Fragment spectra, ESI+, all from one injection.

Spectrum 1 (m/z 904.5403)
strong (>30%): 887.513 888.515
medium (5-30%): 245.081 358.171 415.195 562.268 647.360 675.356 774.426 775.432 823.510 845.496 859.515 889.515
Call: Losses from the precursor: NH3 to 887.513, CH3NO to 859.515. Retention 271 s.

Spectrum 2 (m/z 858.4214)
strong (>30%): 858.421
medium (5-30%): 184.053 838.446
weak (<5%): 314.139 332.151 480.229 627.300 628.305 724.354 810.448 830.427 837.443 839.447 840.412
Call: Losses from the precursor: H2O to 840.412, CO to 830.427. Retention 275 s.

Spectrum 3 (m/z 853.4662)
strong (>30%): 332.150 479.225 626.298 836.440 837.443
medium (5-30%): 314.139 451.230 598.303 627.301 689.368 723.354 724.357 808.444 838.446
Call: Losses from the precursor: NH3 to 836.440, CH3NO to 808.444. Retention 273 s.

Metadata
Sample origin: Amanita phalloides
MS platform: impact HD
Setting: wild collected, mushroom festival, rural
Material: mushroom fruiting body tissue
Extract: methanol
Dataset: Mount Pisgah Mushrooms 2019 Samples
Repository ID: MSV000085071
